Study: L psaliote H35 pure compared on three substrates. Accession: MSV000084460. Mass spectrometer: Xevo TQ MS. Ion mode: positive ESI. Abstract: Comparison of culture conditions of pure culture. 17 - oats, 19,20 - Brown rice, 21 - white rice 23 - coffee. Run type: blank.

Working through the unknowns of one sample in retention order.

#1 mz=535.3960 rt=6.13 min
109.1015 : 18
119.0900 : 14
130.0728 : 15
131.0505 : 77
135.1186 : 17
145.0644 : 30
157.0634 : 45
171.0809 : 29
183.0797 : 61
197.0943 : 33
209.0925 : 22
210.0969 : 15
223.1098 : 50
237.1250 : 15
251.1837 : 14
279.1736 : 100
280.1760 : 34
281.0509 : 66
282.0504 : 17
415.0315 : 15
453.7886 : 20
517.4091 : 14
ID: No confident formula. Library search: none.

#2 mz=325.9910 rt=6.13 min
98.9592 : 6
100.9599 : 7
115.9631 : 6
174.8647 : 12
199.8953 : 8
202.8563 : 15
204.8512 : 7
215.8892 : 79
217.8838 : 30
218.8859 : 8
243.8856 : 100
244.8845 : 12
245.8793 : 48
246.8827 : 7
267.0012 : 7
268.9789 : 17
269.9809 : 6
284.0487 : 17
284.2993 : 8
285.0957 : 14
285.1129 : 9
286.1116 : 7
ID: Likely inorganic or metal-containing ion. Confidence 0.80.

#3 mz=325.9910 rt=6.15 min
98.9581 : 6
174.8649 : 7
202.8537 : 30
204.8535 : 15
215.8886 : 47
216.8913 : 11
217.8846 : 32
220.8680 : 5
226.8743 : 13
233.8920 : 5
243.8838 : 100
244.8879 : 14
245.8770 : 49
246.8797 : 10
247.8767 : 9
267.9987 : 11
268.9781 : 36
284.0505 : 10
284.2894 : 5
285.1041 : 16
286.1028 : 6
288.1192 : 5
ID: Likely inorganic or metal-containing ion. Confidence 0.80.

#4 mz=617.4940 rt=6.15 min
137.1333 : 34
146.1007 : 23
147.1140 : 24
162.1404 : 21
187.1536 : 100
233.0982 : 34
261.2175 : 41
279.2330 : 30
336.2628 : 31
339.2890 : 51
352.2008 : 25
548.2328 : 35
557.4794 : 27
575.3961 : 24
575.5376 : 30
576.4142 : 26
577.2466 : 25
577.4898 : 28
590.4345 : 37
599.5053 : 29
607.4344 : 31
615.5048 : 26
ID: No confident formula. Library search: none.

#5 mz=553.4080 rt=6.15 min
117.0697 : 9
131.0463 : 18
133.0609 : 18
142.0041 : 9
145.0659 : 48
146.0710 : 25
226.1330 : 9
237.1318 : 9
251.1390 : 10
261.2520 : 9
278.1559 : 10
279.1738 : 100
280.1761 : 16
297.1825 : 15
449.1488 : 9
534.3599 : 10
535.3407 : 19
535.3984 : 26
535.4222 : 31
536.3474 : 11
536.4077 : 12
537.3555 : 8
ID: Precursor loses H2O to 535.3984. No confident formula. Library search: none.

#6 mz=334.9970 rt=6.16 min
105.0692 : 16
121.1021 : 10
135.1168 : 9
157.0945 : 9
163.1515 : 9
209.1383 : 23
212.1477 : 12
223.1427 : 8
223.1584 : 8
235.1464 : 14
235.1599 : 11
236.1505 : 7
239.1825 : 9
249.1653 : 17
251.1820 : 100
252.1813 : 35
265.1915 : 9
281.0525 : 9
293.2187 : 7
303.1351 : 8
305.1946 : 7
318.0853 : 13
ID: No confident formula. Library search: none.

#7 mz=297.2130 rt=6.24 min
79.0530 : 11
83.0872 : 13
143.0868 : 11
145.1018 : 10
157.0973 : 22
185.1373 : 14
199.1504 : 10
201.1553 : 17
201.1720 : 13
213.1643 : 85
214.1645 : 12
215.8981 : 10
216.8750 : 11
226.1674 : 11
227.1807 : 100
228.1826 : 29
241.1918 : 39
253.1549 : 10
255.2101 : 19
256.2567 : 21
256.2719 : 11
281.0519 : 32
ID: No confident formula. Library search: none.

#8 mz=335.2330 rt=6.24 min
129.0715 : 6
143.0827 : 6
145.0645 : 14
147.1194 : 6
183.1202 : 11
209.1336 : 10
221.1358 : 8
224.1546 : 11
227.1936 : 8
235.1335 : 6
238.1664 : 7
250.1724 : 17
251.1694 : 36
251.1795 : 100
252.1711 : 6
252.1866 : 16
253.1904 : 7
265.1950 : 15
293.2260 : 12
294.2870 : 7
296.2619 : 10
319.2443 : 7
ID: Ion formula probably C19H31N2O3+.

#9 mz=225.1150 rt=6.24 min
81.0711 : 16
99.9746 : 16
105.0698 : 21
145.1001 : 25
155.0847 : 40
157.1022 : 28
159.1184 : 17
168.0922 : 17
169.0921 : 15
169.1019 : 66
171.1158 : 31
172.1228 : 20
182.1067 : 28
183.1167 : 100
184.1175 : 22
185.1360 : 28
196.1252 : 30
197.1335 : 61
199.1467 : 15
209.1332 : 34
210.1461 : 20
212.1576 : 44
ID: No confident formula. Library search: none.

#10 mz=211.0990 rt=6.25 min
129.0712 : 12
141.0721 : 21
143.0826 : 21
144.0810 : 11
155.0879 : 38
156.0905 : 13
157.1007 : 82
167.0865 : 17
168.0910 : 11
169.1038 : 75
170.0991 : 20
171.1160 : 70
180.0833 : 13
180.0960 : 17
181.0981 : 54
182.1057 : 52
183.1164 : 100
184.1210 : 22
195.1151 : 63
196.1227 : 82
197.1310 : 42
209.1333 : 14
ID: No confident formula. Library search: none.

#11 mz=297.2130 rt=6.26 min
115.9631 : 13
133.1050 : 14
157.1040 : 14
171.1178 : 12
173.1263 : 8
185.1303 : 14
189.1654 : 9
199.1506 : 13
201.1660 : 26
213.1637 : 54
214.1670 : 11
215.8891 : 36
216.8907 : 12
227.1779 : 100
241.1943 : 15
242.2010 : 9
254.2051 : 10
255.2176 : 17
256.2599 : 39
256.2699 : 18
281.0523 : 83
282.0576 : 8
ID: No confident formula. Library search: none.

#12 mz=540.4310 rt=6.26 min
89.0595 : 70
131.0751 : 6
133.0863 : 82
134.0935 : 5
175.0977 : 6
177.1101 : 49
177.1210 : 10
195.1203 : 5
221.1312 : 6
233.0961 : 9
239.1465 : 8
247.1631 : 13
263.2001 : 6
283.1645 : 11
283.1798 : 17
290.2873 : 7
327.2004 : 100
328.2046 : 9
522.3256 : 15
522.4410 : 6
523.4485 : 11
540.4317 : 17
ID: No confident formula. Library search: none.

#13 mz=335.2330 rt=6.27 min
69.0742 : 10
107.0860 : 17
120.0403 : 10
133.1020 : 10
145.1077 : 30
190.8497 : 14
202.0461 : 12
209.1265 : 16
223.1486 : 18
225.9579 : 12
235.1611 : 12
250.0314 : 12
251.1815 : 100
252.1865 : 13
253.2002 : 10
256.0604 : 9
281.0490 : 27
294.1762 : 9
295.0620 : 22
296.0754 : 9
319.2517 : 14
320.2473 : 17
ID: Ion formula probably C19H31N2O3+. A better scan would help confirm this.

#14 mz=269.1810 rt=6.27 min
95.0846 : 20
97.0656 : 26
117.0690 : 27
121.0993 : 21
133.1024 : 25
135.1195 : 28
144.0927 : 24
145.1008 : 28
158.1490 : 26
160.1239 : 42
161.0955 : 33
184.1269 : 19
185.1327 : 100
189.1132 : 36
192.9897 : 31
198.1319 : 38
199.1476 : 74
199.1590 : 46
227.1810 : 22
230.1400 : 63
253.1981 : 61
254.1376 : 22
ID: No confident formula. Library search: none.

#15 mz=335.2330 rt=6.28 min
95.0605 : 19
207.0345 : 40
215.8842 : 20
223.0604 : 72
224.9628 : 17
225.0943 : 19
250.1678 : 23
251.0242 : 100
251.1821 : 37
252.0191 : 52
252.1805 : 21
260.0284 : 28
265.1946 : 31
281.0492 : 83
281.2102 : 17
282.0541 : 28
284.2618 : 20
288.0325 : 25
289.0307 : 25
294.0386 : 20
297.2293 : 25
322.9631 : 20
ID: Ion formula probably C19H31N2O3+.

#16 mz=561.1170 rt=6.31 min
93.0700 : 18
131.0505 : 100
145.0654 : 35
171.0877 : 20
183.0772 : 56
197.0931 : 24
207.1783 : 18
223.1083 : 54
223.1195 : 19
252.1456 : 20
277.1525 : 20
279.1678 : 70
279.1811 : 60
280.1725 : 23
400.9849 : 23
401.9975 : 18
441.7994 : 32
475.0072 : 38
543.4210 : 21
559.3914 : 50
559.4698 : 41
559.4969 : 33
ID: No confident formula. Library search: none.

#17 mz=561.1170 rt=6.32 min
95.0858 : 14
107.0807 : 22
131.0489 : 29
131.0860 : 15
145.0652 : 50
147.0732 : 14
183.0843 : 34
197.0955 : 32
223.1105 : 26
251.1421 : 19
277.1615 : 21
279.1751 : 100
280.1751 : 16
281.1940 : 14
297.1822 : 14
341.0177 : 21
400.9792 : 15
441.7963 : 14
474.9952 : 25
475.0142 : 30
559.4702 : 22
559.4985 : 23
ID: No confident formula. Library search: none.

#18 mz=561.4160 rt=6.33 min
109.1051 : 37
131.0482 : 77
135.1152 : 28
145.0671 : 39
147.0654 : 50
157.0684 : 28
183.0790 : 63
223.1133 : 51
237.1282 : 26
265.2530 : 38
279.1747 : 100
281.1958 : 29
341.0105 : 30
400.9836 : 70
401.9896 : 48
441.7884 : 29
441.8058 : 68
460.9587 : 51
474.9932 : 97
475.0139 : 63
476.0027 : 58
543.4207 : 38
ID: Ion formula probably C34H57O6+.

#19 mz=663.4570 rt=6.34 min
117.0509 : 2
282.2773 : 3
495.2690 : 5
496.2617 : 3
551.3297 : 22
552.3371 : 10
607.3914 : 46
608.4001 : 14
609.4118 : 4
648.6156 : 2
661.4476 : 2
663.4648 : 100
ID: No confident formula. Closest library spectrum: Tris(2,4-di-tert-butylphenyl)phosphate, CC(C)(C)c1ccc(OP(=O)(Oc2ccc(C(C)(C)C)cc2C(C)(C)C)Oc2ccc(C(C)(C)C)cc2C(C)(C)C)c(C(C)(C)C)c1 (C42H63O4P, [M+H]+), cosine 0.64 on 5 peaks; too weak to name it.

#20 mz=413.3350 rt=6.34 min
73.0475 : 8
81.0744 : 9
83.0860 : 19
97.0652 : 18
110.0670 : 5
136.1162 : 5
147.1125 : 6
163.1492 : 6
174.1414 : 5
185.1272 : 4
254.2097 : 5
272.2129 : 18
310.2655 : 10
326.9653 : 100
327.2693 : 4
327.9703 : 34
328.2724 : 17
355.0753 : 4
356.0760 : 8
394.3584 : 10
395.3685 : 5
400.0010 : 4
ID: No confident formula. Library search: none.

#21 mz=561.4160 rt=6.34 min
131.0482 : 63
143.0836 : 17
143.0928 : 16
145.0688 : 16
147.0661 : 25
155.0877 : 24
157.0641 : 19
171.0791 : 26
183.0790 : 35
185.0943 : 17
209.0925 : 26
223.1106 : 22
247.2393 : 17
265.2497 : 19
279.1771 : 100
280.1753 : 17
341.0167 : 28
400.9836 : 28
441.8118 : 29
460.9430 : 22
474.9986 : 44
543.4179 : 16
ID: Ion formula probably C34H57O6+. A better scan would help confirm this.

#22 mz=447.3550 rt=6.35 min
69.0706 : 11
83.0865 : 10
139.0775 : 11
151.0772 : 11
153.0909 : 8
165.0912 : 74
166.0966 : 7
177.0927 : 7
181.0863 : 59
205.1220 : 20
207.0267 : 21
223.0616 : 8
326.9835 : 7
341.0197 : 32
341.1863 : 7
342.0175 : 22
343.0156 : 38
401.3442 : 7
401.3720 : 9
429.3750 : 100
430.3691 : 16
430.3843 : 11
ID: No confident formula. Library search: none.
